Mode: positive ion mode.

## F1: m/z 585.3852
468.307:100[C27H43NNaO4+] 567.375:96[C32H52N2NaO5+ loss of H2O] 337.212:88 355.223:59 585.386:52[C32H54N2NaO6+ precursor] 358.270:45[C21H37NNaO2+] 344.255:40[C20H35NNaO2+] 454.292:22[C26H41NNaO4+] 210.149:18[C12H20NO2+] 436.281:9[C26H39NNaO3+] 450.297:8[C27H41NNaO3+] 341.244:6 326.244:6[C20H33NNaO+] 549.365:6 340.260:5[C21H35NNaO+] 227.176:5 336.228:5[C21H31NNaO+] 228.160:4[C12H22NO3+]
Result: Best ion formula, uncertain: C32H54N2NaO6+. Estimated probability 0.51. Retention time: 3035 s.

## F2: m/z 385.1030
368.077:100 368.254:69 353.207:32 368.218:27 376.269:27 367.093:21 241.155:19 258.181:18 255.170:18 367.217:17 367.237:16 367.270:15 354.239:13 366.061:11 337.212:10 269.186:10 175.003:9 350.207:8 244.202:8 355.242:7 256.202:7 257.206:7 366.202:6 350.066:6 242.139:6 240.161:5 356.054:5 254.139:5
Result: Precursor loses NH3 to 368.077, H2O to 367.093. Retention time: 3036 s.

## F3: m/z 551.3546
534.332:100[C27H44N5O6+ loss of NH3] 337.214:29[C18H29N2O4+] 308.162:24 533.348:23 424.294:22 551.359:19[C27H47N6O6+ precursor] 354.241:19 244.204:11 535.335:11 407.268:8 210.150:6[C12H20NO2+] 516.321:5[C27H42N5O5+ loss of H2O + NH3] 336.230:5
Result: Best ion formula, uncertain: C27H47N6O6+. Estimated probability 0.55. Retention time: 3043 s.

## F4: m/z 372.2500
354.239:100[C18H32N3O4+ loss of H2O] 355.224:39[C18H31N2O5+ loss of NH3] 337.212:33[C18H29N2O4+ loss of H2O + NH3] 338.216:7 336.228:6[C18H30N3O3+ loss of 2 H2O] 244.202:6[C12H26N3O2+]
Result: Ion C18H34N3O5+, likely [M+H]+ of C18H33N3O5; structure open. Estimated probability 0.78. Retention time: 3051 s.

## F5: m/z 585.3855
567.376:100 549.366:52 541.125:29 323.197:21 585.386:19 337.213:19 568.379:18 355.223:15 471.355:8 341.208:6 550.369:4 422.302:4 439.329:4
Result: Precursor loses H2O to 567.376, 2 H2O to 549.366. Retention time: 3080 s.

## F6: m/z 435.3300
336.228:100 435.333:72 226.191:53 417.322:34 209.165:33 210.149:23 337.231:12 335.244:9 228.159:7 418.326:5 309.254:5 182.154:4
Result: Tentative formulas, best first: C24H43N4O3+ (score 0.09, explains 85%). Retention time: 3096 s.

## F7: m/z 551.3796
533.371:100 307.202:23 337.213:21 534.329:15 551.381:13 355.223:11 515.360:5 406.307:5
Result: Precursor loses H2O to 533.371. Tentative formulas, best first: C29H51N4O6+ (score 0.51, explains 92%); C27H56N2O7P+ (score 0.31, explains 92%). Top candidate: [M+H]+ of C29H50N4O6. Assuming C29H51N4O6+: peaks explained: 533.371 C29H49N4O5+, 515.360 C29H47N4O4+, 406.307 C23H40N3O3+, 355.223 C18H31N2O5+, 337.213 C18H29N2O4+, 307.202 C17H27N2O3+. Retention time: 3100 s.

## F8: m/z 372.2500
354.239:100[C18H32N3O4+ loss of H2O] 355.224:40[C18H31N2O5+ loss of NH3] 337.212:34[C18H29N2O4+ loss of H2O + NH3] 338.216:7 244.202:7[C12H26N3O2+] 336.228:6[C18H30N3O3+ loss of 2 H2O]
Result: Ion C18H34N3O5+, likely [M+H]+ of C18H33N3O5; structure open. Estimated probability 0.78. Retention time: 3134 s.

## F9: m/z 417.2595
385.233:100[C19H33N2O6+ loss of CH4O] 259.202:66[C13H27N2O3+] 399.249:51[C20H35N2O6+ loss of H2O] 353.207:14[C18H29N2O5+ loss of C2H8O2] 339.228:12[C18H31N2O4+ loss of C2H6O3] 417.259:7[C20H37N2O7+ precursor] 335.244:6[C17H35O6+ loss of C3H2N2O] 209.165:5[C12H21N2O+] 367.223:5[C19H31N2O5+ loss of CH6O2] 307.202:5[C17H27N2O3+]
Result: Best ion formula, uncertain: C20H37N2O7+. Estimated probability 0.54. Retention time: 3139 s.

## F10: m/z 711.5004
711.504:100[C36H67N6O8+ precursor] 693.494:37[C36H65N6O7+ loss of H2O] 580.409:30 470.372:19 694.477:17[C36H64N5O8+ loss of NH3] 337.213:13 563.382:13 584.440:11 358.271:10[C18H36N3O4+] 468.308:10[C24H42N3O6+] 453.345:8 581.385:7[C34H51N3O5+•] 562.398:7 695.480:6 354.240:5 581.423:5[C26H57N6O8+] 336.229:5[C18H30N3O3+] 355.224:5 471.375:4 676.465:3[C36H62N5O7+ loss of H2O + NH3] 675.483:3[C36H63N6O6+ loss of 2 H2O] 436.319:3[C24H42N3O4+] 564.386:3 566.430:3 585.443:3 452.361:3[C24H46N5O3+] 582.393:3[C34H52N3O5+] 454.328:2[C24H44N3O5+]
Result: Ion C36H67N6O8+, likely [M+H]+ of C36H66N6O8; structure open. Estimated probability 0.83. Retention time: 3140 s.

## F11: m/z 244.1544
226.144:100[C12H20NO3+ loss of H2O] 212.128:37[C11H18NO3+ loss of CH4O] 227.175:26 209.165:25 227.147:13 212.155:8 84.081:8[C5H10N+] 226.164:6 188.107:5
Result: Best ion formula, uncertain: C12H22NO4+. Estimated probability 0.74. Retention time: 3179 s.

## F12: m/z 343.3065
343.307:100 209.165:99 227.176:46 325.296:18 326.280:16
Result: Ion formula C18H39N4O2+; adduct and structure open. Retention time: 3221 s.

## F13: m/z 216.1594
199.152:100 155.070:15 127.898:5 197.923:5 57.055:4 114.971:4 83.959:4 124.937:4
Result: Best ion formula, uncertain: C11H22NO3+. Some main peaks are unassigned, so the spectrum may be mixed. Retention time: 3242 s.

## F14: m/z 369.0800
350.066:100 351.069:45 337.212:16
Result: Tentative formulas, best first: C13H19N2NaO7P+ (score 0.09, explains 72%). Retention time: 3283 s.

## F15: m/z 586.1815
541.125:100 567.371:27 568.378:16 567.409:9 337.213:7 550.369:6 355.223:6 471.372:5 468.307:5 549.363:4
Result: Precursor loses C2H7N to 541.125. Tentative formulas, best first: C22H38NO13P2+ (score 0.09, explains 47%). Retention time: 3298 s.

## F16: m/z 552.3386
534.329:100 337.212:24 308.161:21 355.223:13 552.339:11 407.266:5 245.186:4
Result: Precursor loses H2O to 534.329. Retention time: 3301 s.

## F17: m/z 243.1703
198.149:100[C11H20NO2+ loss of CH3NO] 226.144:69[C12H20NO3+ loss of NH3] 225.160:28[C12H21N2O2+ loss of H2O] 156.102:4[C8H14NO2+ loss of C4H9NO] 193.139:4
Result: Best ion formula, uncertain: C12H23N2O3+. This spectrum alone may not be enough to confirm it. Estimated probability 0.61. Retention time: 3350 s.

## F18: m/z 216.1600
198.149:100[C11H20NO2+ loss of H2O] 184.133:43[C10H18NO2+ loss of CH4O] 199.152:18
Result: Ion C11H22NO3+, likely [M+H]+ of C11H21NO3; structure open. Estimated probability 0.75. Retention time: 3373 s.

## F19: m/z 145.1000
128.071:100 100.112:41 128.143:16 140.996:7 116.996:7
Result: Not annotated. Retention time: 3391 s.

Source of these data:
Source given for the study: environmental samples
Instrument: LTQ Orbitrap Velos Pro
Study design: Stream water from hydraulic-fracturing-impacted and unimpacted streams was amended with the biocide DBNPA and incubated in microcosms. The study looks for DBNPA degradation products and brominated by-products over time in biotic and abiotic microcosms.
Sample metadata: setting: Laurel stream; microcosm type: abiotic; treatment: DBNPA biocide; health: hydraulic fracturing impacted; time: day 0; material: stream water
Project: The impacts of the biocide 2-2-dibromo-3-nitrilopropionamide on microbial community structure and degradation potential in streams impacted by hydraulic fracturing activity
Accession: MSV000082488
